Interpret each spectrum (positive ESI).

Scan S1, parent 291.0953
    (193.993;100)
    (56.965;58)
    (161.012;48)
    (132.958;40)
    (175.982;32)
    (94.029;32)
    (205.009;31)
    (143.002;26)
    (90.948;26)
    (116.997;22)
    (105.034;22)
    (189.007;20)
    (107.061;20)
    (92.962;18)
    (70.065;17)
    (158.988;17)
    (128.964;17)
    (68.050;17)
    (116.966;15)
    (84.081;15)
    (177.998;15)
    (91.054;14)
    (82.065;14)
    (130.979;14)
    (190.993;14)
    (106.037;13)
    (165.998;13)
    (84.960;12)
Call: Composition C12H16N2NaO5+; not identified further. Another ion of the same compound would help confirm this. Energy setting: 60.

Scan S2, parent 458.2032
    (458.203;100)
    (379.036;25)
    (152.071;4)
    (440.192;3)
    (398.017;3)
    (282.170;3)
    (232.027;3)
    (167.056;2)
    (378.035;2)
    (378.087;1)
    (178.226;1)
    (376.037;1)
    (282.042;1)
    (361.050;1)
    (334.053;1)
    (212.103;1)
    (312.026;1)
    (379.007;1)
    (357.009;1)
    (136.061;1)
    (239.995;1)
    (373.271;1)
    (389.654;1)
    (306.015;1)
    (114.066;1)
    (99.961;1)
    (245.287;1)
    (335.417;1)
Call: Neutral losses: C6H8O6 to 282.170. By mass alone: 167.056 C6H7N4O2+, 152.071 C8H10NO2+. Energy setting: 15.

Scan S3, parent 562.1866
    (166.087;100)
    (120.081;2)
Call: By mass alone: 166.087 C9H12NO2+. Formula candidates: C34H28NO7+ (score 0.57, explains 87%). Top candidate: [M+H]+ of C34H27NO7. Energy setting: 15.

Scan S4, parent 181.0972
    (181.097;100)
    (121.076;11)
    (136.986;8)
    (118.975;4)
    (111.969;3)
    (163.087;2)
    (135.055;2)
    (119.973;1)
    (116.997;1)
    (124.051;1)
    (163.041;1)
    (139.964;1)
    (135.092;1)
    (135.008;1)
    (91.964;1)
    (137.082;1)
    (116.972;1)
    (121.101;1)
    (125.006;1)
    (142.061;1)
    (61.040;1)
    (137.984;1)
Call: Ion formula probably C9H13N2O2+. Energy setting: 20.

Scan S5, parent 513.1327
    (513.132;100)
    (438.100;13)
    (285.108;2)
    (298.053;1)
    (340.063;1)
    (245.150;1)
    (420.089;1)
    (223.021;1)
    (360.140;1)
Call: Neutral losses: C2H5NO2 to 438.100. Formula candidates: C17H29N4O10S2+ (score 0.09, explains 100%). Energy setting: 10.

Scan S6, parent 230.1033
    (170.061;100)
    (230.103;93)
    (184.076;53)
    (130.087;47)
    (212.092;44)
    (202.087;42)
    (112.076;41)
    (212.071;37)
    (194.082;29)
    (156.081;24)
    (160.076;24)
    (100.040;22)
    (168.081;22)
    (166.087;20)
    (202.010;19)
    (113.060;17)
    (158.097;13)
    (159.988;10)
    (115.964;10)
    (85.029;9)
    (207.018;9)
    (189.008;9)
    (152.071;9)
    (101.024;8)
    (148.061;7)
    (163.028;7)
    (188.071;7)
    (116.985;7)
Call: Neutral losses: H2O to 212.092, 2 H2O to 194.082, CH2O2 + H2O to 166.087. By mass alone: 166.087 C9H12NO2+, 152.071 C8H10NO2+, 148.061 C5H10NO4+, 130.087 C6H12NO2+, 113.060 C6H9O2+, 112.076 C6H10NO+, 101.024 C4H5O3+, 100.040 C4H6NO2+, 85.029 C4H5O2+. Energy setting: 20.

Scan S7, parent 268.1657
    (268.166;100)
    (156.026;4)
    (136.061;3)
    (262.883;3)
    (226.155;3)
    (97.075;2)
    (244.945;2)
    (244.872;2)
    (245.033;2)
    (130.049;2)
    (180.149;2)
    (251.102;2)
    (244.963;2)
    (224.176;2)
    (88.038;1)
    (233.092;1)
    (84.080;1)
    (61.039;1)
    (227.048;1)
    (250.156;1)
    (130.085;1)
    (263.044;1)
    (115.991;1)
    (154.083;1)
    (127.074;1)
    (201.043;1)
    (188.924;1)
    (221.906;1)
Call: Neutral losses: H2O to 250.156, C2H2O to 226.155, CO2 to 224.176. Energy setting: 20.

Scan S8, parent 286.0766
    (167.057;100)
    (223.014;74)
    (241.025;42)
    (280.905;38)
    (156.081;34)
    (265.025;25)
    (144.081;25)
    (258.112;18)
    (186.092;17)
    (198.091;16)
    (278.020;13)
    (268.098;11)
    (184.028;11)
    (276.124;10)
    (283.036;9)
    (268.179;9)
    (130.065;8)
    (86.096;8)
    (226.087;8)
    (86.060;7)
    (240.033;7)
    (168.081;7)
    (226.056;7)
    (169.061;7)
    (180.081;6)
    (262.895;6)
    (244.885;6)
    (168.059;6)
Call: By mass alone: 167.057 C6H7N4O2+, 144.081 C10H10N+, 86.060 C4H8NO+. Energy setting: 20.

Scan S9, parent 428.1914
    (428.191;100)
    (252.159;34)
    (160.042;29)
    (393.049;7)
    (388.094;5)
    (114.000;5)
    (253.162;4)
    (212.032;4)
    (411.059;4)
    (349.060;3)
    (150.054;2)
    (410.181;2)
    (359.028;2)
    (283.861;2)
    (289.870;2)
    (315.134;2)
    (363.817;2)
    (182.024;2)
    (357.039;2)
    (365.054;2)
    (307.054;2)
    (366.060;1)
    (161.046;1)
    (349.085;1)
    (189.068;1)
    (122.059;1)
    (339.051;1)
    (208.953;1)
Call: Ion formula probably C20H30NO9+. A better scan would help confirm this. Energy setting: 20.

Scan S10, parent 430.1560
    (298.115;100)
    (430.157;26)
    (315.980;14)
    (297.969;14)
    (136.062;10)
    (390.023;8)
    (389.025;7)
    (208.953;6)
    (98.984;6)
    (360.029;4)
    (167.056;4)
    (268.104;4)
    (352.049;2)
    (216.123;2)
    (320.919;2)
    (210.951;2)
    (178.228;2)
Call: Neutral losses: C5H8O4 to 298.115. By mass alone: 136.062 C5H6N5+. Energy setting: 20.

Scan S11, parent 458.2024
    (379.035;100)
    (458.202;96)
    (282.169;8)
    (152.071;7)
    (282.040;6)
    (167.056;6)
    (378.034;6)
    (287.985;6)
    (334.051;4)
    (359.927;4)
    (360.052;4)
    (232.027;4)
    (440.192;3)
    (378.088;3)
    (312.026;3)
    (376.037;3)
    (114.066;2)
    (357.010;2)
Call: By mass alone: 167.056 C6H7N4O2+, 152.071 C8H10NO2+. Energy setting: 20.

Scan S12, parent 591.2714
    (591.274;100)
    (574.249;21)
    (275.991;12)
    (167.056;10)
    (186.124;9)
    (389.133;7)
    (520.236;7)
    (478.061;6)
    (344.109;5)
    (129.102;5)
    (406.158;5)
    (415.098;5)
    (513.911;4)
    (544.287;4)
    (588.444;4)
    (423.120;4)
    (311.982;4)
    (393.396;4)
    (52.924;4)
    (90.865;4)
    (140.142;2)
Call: By mass alone: 167.056 C6H7N4O2+, 129.102 C6H13N2O+. Energy setting: 20.

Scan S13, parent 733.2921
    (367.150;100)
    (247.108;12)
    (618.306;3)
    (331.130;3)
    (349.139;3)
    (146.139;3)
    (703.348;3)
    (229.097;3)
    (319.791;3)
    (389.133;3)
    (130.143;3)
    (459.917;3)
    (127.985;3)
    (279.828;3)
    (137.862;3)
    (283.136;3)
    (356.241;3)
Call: Ion formula probably C34H45N4O14+. Another ion of the same compound would help confirm this. Energy setting: 20.
Peaks:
247.108 C13H15N2O3+
367.150 C17H23N2O7+

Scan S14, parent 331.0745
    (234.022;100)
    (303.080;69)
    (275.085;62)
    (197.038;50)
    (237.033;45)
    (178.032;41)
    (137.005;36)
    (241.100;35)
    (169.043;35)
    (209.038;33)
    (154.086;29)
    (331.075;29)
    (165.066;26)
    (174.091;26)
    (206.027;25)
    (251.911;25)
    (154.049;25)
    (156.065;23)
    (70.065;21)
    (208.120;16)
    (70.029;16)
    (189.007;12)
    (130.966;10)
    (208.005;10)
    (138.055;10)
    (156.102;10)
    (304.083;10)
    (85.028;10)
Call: Neutral losses: CO to 303.080. By mass alone: 85.028 C4H5O2+, 70.065 C4H8N+, 70.029 C3H4NO+. Energy setting: 25.

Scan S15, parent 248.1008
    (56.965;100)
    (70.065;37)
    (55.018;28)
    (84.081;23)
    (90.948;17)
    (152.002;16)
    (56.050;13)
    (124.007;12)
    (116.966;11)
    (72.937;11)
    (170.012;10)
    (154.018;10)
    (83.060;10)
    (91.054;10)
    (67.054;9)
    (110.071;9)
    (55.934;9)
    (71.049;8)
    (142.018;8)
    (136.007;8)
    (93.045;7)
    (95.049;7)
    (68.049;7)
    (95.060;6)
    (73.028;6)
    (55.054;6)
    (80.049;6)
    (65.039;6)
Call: By mass alone: 110.071 C5H8N3+, 95.060 C5H7N2+, 95.049 C6H7O+, 93.045 C5H5N2+, 91.054 C7H7+, 84.081 C5H10N+, 83.060 C4H7N2+, 80.049 C5H6N+, 73.028 C3H5O2+, 71.049 C4H7O+, 70.065 C4H8N+, 68.049 C4H6N+, 67.054 C5H7+, 65.039 C5H5+, 56.050 C3H6N+, 55.054 C4H7+, 55.018 C3H3O+. Energy setting: 80.

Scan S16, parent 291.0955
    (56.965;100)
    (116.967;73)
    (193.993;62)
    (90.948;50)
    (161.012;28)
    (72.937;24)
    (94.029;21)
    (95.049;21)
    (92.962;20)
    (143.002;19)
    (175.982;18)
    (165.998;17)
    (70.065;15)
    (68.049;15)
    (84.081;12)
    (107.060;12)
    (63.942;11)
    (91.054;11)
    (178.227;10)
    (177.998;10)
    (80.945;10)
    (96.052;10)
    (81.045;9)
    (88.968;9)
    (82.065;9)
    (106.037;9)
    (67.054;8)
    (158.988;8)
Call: Composition C12H16N2NaO5+; not identified further. Another ion of the same compound would help confirm this. Much of the strong signal is not assigned to this ion. Energy setting: 80.

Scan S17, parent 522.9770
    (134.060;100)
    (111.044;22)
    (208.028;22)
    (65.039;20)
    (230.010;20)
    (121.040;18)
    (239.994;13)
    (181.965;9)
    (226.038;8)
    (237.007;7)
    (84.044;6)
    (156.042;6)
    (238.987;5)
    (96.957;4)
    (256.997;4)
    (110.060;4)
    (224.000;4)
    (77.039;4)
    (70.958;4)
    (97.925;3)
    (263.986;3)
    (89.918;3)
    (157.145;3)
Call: By mass alone: 111.044 C6H7O2+, 84.044 C4H6NO+, 65.039 C5H5+. Energy setting: 80.

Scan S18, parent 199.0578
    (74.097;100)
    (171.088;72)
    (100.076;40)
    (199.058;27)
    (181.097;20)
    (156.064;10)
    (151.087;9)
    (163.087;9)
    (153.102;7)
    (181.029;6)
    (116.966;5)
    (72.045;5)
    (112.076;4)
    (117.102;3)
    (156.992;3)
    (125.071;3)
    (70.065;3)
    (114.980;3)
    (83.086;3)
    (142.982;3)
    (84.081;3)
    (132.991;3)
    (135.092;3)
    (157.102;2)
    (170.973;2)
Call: Not annotated. Energy setting: 20.

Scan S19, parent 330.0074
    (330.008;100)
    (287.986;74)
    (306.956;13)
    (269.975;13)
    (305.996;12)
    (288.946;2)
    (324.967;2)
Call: Reads as inorganic or metal-containing ion. Energy setting: 10.

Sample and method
Study organism: Homo sapiens
Project: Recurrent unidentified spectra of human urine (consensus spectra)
